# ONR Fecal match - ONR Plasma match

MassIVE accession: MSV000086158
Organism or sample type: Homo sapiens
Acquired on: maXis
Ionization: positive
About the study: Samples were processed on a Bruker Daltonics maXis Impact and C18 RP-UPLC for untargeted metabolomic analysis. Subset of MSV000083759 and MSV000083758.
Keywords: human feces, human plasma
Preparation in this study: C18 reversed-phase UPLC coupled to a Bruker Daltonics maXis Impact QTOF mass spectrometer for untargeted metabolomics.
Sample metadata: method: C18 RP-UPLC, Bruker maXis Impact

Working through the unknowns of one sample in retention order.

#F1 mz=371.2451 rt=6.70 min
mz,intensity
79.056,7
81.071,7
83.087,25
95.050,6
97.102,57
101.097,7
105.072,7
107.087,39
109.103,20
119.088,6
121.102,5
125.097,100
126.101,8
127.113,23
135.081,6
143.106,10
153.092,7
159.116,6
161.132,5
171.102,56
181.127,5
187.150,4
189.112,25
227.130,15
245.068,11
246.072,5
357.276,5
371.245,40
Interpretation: Ion formula probably C20H35O6+. This scan alone may not settle the call. Confidence 0.78.
Peak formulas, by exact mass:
  81.071: C6H9+
  83.087: C6H11+
  95.050: C6H7O+
  97.102: C7H13+
  101.097: C6H13O+
  105.072: C8H9+
  107.087: C8H11+
  109.103: C8H13+
  121.102: C9H13+
  125.097: C8H13O+
  127.113: C8H15O+
  135.081: C9H11O+
  143.106: C8H15O2+
  153.092: C9H13O2+
  159.116: C12H15+
  161.132: C12H17+
  171.102: C9H15O3+
  187.150: C14H19+
  189.112: C9H17O4+
  227.130: C12H19O4+
  371.245: C20H35O6+ precursor

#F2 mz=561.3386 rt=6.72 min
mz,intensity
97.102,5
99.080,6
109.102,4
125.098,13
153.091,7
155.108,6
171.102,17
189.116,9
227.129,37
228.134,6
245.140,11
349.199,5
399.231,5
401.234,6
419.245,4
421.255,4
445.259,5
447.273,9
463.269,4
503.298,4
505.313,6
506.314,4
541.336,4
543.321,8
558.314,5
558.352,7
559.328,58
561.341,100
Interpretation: By mass alone: 125.098 C8H13O+, 109.102 C8H13+, 97.102 C7H13+.

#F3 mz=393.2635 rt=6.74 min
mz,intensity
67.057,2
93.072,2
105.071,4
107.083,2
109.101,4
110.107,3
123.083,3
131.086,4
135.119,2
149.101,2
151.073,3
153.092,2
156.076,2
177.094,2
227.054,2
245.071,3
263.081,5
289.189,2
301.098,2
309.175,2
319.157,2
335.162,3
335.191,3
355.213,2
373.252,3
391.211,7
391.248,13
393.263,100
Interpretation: By mass alone: 93.072 C7H9+.

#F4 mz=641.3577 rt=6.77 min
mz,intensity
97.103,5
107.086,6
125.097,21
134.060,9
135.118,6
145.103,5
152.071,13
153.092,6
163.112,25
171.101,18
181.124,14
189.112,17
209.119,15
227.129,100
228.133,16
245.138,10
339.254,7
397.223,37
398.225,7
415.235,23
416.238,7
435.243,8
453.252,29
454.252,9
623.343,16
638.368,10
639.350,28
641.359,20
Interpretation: Ranked ion formulas (unconfirmed): C37H50N2NaO6+ (score 0.11, explains 96%); C34H49N4O8+ (score 0.09, explains 90%). Neutral losses: H2O to 623.343. By mass alone: 135.118 C10H15+.

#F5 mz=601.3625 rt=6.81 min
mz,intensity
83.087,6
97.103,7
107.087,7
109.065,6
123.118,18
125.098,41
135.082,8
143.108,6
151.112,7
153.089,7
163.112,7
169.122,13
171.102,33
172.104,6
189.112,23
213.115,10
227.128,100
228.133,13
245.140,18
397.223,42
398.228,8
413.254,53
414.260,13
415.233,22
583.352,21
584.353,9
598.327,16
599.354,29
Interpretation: Ranked ion formulas (unconfirmed): C31H53O11+ (score 0.68, explains 86%); C29H54NaO11+ (score 0.17, explains 94%). If right, neutral C31H52O11, [M+H]+. Under C31H53O11+: assigned ions: 583.352 C31H51O10+, 415.233 C21H35O8+, 413.254 C22H37O7+, 397.223 C21H33O7+, 245.140 C12H21O5+, 227.128 C12H19O4+, 213.115 C11H17O4+, 189.112 C9H17O4+, 171.102 C9H15O3+, 169.122 C10H17O2+, 163.112 C11H15O+, 151.112 C10H15O+, 143.108 C8H15O2+, 135.082 C9H11O+, 125.098 C8H13O+, 123.118 C9H15+, 109.065 C7H9O+, 107.087 C8H11+, 97.103 C7H13+, 83.087 C6H11+. Neutral losses: H2O to 583.352.

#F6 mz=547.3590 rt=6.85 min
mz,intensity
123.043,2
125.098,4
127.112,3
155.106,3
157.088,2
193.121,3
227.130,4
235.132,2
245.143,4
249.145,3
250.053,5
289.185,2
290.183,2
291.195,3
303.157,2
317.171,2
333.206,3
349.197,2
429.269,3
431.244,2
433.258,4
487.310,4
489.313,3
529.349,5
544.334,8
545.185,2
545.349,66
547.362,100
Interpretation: Ion formula probably C30H52NaO7+. This scan alone may not settle the call.

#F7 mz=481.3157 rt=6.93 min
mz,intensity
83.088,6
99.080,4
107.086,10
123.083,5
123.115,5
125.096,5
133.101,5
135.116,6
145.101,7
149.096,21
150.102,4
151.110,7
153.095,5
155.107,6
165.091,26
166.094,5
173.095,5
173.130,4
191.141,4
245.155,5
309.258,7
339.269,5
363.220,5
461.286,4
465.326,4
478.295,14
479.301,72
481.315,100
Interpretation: By mass alone: 123.083 C8H11O+, 83.088 C6H11+.

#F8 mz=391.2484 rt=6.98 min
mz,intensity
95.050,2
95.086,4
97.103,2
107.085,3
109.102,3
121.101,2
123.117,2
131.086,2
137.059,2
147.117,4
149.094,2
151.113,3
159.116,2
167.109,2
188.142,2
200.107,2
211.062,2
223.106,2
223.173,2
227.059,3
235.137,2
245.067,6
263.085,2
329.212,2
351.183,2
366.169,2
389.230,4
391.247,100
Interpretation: Composition C21H36NaO5+; not identified further. Likely class: Fatty Acyls. This ion alone may not settle the call. Confidence 0.97.
Peak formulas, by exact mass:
  95.050: C6H7O+
  95.086: C7H11+
  97.103: C7H13+
  109.102: C8H13+
  123.117: C9H15+
  131.086: C10H11+
  147.117: C11H15+
  149.094: C8H14NaO+
  151.113: C10H15O+
  167.109: C10H15O2+
  223.173: C14H23O2+
  391.247: C21H36NaO5+ precursor

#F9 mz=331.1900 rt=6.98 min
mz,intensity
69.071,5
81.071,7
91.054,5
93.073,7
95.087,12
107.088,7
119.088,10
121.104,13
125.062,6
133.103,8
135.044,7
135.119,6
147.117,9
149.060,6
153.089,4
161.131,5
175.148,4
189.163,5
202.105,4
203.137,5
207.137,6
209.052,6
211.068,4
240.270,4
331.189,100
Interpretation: Ion formula probably C20H27O4+. This scan alone may not settle the call. Confidence 0.79.
Peak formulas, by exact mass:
  69.071: C5H9+
  81.071: C6H9+
  91.054: C7H7+
  95.087: C7H11+
  125.062: C7H9O2+
  133.103: C10H13+
  135.044: C8H7O2+
  135.119: C10H15+
  147.117: C11H15+
  149.060: C9H9O2+
  161.131: C12H17+
  175.148: C13H19+
  189.163: C14H21+
  207.137: C13H19O2+
  331.189: C20H27O4+ precursor

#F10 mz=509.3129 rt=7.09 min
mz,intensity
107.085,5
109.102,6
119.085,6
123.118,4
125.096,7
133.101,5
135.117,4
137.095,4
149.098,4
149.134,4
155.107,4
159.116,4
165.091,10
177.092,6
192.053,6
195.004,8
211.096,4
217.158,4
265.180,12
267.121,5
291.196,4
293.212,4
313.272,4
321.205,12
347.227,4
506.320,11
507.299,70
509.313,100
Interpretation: By mass alone: 149.134 C11H17+, 123.118 C9H15+, 109.102 C8H13+.

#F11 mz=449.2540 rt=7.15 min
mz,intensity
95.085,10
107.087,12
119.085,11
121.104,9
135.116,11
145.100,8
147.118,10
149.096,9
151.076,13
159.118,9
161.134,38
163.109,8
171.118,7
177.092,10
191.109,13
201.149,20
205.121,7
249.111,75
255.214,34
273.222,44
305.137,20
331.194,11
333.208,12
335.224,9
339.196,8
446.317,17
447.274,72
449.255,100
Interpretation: Ion formula probably C25H37O7+. Confidence 0.66.
Possible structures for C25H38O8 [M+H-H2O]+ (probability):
  28% Androsterone glucuronide, CC12CCC3C(CCC4CC(OC5OC(C(=O)O)C(O)C(O)C5O)CCC43C)C1CCC2=O
  72% something else
Peak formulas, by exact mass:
  95.085: C7H11+
  107.087: C8H11+
  119.085: C9H11+
  135.116: C10H15+
  145.100: C11H13+
  147.118: C11H15+
  149.096: C10H13O+
  151.076: C9H11O2+
  159.118: C12H15+
  161.134: C12H17+
  171.118: C13H15+
  177.092: C11H13O2+
  191.109: C12H15O2+
  201.149: C11H21O3+
  205.121: C13H17O2+
  249.111: C14H17O4+
  255.214: C19H27+
  273.222: C19H29O+
  305.137: C17H21O5+
  331.194: C20H27O4+
  333.208: C20H29O4+
  335.224: C20H31O4+
  339.196: C22H27O3+
  449.255: C25H37O7+ precursor

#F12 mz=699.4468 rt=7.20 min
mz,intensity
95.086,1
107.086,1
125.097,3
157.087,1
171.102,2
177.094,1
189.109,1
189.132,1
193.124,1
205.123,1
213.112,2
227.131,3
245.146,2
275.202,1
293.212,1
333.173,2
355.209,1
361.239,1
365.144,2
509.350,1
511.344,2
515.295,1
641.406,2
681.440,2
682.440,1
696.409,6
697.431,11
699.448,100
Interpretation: Ranked ion formulas (unconfirmed): C41H64O7P+ (score 0.29, explains 92%). Neutral losses: H2O to 681.440.

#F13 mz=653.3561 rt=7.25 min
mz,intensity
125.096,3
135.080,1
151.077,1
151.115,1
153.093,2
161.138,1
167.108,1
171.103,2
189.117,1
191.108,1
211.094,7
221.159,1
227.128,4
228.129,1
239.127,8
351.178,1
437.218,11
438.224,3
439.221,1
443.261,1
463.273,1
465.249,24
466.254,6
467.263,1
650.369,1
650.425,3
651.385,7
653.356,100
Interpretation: Ion formula probably C32H54NaO12+. Confidence 0.57.
Peak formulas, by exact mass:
  125.096: C8H13O+
  135.080: C9H11O+
  153.093: C9H13O2+
  171.103: C9H15O3+
  191.108: C12H15O2+
  211.094: C9H16NaO4+
  653.356: C32H54NaO12+ precursor

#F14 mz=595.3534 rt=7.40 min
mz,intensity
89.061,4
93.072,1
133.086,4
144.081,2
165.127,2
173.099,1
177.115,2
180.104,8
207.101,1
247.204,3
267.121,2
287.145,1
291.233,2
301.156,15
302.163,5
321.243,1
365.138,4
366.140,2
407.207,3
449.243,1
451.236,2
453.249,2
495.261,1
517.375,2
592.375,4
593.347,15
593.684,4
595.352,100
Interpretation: By mass alone: 93.072 C7H9+, 89.061 C4H9O2+. Possible markers: 89.061 (polyethylene glycol unit).

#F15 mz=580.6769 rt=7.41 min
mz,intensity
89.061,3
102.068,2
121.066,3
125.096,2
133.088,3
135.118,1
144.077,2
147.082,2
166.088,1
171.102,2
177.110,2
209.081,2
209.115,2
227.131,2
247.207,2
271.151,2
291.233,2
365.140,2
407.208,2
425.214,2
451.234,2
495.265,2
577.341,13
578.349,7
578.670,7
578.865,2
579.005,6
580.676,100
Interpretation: By mass alone: 135.118 C10H15+, 89.061 C4H9O2+. Possible markers: 89.061 (polyethylene glycol unit).
